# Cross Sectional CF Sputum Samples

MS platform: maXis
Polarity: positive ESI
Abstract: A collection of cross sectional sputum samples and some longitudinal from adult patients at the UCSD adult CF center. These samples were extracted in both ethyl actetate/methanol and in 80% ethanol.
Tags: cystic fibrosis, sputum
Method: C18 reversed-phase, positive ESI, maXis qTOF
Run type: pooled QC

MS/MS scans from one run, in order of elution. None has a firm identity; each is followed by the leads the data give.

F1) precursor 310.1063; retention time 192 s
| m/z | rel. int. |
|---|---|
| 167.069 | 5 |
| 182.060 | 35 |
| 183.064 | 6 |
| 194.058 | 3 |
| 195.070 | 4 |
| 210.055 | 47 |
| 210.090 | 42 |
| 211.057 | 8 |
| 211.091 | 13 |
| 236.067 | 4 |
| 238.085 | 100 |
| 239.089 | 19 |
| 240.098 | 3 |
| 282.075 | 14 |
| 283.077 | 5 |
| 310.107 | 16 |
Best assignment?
Tentative composition C18H16NO4+. Estimated probability 0.58.
Peak assignments: 167.069 = C9H11O3+; 182.060 = C12H8NO+; 210.055 = C13H8NO2+; 210.090 = C14H12NO+; 238.085 = C15H12NO2+ loss of C3H4O2; 282.075 = C16H12NO4+ loss of C2H4; 310.107 = C18H16NO4+ (precursor)

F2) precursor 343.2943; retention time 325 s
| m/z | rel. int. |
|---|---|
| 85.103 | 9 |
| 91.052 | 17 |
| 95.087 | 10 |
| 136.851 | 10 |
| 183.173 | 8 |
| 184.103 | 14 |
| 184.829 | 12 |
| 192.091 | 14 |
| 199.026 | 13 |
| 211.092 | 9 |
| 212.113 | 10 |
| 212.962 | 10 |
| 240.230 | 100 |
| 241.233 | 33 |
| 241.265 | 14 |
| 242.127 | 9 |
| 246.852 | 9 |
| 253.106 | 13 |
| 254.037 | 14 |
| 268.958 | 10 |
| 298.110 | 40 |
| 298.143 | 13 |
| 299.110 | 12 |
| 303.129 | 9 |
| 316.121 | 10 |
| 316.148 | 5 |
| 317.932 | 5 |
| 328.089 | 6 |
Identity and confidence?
Tentative composition C19H39N2O3+. Much of the strong signal is not assigned to this ion.

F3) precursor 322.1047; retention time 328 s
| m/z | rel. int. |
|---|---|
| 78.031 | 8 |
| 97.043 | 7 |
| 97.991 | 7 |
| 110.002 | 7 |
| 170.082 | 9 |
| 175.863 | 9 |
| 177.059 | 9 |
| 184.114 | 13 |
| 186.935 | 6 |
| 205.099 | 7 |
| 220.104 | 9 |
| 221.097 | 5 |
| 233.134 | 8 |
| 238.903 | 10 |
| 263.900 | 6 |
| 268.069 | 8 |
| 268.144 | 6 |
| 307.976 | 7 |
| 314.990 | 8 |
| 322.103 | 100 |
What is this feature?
The ion is C17H17NNaO4+. This ion alone may not settle the call.

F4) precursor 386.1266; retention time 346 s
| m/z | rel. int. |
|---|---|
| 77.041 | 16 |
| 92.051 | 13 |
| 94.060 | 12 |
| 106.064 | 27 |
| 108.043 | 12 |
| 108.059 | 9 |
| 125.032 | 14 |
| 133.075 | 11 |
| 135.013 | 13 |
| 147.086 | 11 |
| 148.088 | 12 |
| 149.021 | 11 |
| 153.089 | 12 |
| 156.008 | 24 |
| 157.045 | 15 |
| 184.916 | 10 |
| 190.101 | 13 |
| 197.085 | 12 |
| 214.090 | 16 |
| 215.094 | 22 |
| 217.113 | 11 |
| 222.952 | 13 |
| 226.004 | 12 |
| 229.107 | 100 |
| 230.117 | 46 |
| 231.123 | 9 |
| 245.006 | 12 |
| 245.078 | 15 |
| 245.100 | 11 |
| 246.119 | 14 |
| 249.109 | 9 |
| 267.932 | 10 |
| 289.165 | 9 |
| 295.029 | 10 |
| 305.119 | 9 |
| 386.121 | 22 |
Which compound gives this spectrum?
C18H20N5O3S+; most likely C18H19N5O3S as [M+H]+. No structure assigned. Estimated probability 0.81.
Peak assignments: 106.064 = C7H8N+; 135.013 = C7H5NS+•; 148.088 = C10H12O+•; 153.089 = C7H11N3O+•; 197.085 = C8H13N4S+; 214.090 = C10H16NO2S+; 215.094 = C13H13NO2+•; 226.004 = C6H4N5O3S+; 229.107 = C12H13N4O+; 230.117 = C14H16NO2+; 231.123 = C12H15N4O+; 245.078 = C12H11N3O3+•; 245.100 = C15H17OS+; 246.119 = C14H18N2S+•; 295.029 = C16H9NO3S+•

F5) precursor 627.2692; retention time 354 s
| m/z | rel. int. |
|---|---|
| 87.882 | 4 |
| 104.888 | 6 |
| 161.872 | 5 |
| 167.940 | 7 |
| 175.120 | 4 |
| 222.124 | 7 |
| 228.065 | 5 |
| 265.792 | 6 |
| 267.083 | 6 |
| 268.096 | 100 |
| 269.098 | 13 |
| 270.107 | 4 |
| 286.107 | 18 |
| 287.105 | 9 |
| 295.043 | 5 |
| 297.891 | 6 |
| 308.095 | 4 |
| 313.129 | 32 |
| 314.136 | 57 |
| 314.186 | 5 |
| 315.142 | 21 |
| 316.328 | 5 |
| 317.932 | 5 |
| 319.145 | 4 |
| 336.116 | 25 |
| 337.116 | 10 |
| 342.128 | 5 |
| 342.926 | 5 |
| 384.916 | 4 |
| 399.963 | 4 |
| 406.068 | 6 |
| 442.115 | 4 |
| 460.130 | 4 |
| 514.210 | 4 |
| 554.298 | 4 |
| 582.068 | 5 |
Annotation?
Tentative composition C36H39N2O8+. Estimated probability 0.57.
Peak assignments: 228.065 = C13H10NO3+; 267.083 = C8H15N2O8+; 268.096 = C16H14NO3+; 286.107 = C16H16NO4+; 295.043 = C13H11O8+; 313.129 = C15H21O7+; 314.136 = C15H22O7+•; 336.116 = C24H16O2+•; 342.128 = C26H16N+

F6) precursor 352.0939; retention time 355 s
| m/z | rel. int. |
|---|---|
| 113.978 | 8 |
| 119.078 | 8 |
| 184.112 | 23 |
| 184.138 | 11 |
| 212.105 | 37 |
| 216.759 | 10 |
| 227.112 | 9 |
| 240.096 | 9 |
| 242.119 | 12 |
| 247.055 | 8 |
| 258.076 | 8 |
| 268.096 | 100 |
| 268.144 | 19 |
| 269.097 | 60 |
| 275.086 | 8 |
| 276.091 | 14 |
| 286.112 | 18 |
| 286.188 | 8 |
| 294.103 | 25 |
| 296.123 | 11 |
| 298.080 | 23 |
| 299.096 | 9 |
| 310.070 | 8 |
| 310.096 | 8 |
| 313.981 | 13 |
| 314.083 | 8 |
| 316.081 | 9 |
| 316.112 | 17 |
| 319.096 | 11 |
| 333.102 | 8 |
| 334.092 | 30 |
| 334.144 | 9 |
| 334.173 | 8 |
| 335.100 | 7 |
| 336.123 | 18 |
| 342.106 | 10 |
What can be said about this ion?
[M+K]+ of C18H19NO4; best candidate, uncertain: Coumarin 314, CCOC(=O)c1cc2cc3c4c(c2oc1=O)CCCN4CCC3.

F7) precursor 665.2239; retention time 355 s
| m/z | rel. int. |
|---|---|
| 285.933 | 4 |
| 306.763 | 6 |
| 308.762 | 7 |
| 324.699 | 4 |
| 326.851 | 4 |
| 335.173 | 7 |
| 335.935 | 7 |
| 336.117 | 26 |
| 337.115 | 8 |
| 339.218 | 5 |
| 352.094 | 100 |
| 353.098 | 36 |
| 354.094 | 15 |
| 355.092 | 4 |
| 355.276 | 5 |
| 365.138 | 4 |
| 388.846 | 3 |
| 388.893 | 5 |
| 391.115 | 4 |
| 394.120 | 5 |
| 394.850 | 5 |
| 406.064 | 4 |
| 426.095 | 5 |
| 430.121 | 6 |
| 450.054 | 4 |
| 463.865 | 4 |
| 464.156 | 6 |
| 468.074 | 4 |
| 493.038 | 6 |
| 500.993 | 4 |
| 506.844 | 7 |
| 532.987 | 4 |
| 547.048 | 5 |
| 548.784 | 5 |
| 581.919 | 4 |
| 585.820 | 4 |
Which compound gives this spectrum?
Tentative composition C36H38KN2O8+. This ion alone may not settle the call. Estimated probability 0.84.
Peak assignments: 337.115 = C14H22KN2O5+; 354.094 = C14H21KNO7+; 394.120 = C24H21KNO2+; 430.121 = C27H21KNO2+; 468.074 = C26H14NO8+

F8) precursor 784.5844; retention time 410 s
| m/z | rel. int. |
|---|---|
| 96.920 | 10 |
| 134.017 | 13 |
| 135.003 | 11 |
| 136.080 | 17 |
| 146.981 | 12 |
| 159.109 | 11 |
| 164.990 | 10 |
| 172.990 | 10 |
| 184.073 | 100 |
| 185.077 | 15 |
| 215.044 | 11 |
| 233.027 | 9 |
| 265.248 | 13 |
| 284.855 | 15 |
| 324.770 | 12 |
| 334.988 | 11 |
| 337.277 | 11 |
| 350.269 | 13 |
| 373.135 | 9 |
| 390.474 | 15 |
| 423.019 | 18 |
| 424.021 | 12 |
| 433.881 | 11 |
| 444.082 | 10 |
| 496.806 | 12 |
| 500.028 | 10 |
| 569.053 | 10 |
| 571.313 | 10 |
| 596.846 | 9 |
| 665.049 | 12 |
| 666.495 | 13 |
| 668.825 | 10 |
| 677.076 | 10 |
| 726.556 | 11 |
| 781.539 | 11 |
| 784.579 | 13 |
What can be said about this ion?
Probably PC 36:3, C44H82NO8P, as [M+H]+.

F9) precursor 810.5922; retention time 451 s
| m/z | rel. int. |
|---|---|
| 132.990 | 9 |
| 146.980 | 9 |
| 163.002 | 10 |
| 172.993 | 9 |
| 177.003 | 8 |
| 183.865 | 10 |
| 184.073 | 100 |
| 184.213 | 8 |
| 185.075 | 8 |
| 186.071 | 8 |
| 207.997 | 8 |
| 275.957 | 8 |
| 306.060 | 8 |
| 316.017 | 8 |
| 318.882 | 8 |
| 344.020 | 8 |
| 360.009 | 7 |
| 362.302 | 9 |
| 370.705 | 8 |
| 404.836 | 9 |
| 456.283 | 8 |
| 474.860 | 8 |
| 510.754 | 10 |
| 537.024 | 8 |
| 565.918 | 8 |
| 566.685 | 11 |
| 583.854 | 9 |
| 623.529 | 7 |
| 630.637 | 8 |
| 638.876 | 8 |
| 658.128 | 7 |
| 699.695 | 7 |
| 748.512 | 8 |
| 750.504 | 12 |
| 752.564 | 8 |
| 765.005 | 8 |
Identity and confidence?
Tentative composition C44H86NNaO8P+. This ion alone may not settle the call. Estimated probability 0.64.
Peak assignments: 207.997 = C3H8NNaO6P+; 362.302 = C21H41NNaO2+; 456.283 = C22H44NNaO5P+

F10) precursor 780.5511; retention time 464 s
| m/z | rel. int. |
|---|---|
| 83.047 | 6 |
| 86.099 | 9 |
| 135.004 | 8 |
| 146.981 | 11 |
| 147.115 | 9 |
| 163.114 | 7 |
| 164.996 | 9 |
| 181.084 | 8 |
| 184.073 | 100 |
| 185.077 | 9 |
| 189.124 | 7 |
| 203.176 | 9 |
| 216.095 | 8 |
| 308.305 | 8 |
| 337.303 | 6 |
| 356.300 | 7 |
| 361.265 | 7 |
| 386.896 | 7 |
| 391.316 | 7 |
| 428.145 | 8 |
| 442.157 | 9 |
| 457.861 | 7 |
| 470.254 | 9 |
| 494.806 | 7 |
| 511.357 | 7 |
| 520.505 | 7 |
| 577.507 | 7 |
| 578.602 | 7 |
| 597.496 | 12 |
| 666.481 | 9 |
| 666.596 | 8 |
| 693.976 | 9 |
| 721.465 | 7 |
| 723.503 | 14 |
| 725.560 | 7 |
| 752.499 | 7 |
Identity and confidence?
Probably PC 36:5, C44H78NO8P, as [M+H]+. Estimated probability 0.74.
Peak assignments: 164.996 = C4H6O5P+; 511.357 = C29H52O5P+

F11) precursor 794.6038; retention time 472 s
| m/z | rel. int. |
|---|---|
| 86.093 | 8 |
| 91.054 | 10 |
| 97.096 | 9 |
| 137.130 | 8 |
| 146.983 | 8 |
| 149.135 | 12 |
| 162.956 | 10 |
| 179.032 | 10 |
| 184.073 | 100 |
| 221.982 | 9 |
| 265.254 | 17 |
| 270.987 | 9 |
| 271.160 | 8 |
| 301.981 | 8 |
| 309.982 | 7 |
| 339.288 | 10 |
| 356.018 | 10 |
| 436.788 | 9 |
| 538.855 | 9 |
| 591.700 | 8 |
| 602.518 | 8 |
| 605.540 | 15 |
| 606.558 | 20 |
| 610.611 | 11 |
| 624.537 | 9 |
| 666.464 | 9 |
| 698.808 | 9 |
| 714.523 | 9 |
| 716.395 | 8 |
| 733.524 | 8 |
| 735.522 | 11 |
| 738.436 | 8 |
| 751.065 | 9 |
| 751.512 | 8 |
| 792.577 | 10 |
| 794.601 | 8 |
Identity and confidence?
Probably PC O-38:5, C46H84NO7P, as [M+H]+. Estimated probability 0.74.
Peak assignments: 91.054 = C7H7+; 265.254 = C18H33O+; 339.288 = C21H39O3+; 610.611 = C39H80NO3+; 624.537 = C41H70NO3+; 714.523 = C43H73NO5P+ loss of C3H12O2; 794.601 = C46H85NO7P+ (precursor)

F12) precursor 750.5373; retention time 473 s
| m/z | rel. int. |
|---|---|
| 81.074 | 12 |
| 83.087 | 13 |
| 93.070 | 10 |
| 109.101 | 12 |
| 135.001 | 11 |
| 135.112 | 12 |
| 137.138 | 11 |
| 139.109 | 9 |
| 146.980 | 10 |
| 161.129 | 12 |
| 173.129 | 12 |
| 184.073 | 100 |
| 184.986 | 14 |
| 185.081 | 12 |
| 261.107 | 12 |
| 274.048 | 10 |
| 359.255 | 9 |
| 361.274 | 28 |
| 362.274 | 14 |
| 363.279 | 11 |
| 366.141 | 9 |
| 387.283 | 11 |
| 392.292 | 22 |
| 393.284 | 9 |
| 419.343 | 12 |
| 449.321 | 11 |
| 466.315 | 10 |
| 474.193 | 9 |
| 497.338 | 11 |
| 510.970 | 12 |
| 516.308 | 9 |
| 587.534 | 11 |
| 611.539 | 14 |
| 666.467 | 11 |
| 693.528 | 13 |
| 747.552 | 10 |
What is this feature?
By mass alone: 135.112 C5H15N2O2+, 109.101 C8H13+, 93.070 C7H9+.

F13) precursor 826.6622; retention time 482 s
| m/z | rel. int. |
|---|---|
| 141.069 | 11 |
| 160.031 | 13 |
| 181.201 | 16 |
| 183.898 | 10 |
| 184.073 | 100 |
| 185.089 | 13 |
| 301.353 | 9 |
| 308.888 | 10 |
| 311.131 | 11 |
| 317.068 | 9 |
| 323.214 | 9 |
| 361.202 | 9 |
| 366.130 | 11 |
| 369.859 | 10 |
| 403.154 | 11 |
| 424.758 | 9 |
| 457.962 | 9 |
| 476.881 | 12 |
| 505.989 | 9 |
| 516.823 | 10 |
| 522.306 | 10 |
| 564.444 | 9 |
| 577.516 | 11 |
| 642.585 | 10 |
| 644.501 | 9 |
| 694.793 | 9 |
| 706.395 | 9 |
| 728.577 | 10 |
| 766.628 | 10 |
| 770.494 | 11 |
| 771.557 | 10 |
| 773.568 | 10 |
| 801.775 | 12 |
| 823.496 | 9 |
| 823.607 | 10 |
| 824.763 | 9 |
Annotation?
Probably PC O-40:3, C48H92NO7P, as [M+H]+. A better scan would help confirm this. Estimated probability 0.75.
Peak assignments: 141.069 = C4H14O3P+; 577.516 = C37H69O4+; 642.585 = C42H76NO3+; 644.501 = C36H71NO6P+; 728.577 = C45H79NO4P+ loss of C3H14O3

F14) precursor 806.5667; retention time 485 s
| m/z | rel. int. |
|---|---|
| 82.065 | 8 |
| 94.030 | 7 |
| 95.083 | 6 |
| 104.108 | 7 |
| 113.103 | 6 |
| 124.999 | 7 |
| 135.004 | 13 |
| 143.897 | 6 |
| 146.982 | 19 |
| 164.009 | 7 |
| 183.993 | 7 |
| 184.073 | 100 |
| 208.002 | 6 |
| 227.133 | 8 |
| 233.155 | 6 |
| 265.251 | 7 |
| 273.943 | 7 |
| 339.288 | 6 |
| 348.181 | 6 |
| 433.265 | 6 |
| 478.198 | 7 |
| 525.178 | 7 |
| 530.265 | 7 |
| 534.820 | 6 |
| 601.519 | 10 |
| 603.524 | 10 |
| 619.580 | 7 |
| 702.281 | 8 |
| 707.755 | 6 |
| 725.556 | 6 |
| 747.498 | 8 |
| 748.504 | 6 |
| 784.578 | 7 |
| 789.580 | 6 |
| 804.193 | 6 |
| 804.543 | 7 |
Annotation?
Probably PC 38:6, C46H80NO8P, as [M+H]+. Estimated probability 0.74.
Peak assignments: 82.065 = C5H8N+; 94.030 = C5H4NO+; 104.108 = C5H14NO+; 265.251 = C18H33O+; 339.288 = C21H39O3+; 348.181 = C19H26NO5+; 601.519 = C39H69O4+; 619.580 = C44H75O+; 747.498 = C43H72O8P+ loss of C3H9N

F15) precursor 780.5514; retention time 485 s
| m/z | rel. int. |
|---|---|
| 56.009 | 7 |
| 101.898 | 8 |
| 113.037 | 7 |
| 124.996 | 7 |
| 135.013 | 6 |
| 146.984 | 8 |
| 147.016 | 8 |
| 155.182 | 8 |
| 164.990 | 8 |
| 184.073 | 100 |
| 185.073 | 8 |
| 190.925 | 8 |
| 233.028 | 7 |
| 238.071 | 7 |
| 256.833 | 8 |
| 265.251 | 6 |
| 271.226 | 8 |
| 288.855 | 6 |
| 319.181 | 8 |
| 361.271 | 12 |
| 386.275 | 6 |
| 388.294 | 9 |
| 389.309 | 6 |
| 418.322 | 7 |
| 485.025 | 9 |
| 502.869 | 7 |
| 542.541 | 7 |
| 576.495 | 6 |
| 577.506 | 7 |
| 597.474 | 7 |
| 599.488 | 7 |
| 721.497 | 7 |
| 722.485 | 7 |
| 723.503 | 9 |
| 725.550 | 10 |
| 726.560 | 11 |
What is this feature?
C44H79NO8P+; most likely C44H78NO8P as [M+H]+. No structure assigned. Class: Glycerophospholipids. Estimated probability 0.92.
Peak assignments: 113.037 = C9H5+; 146.984 = C4H4O4P+; 238.071 = C11H12NO5+; 265.251 = C18H33O+; 271.226 = C16H31O3+; 725.550 = C42H78O7P+ loss of C2HNO; 726.560 = C42H79O7P+•
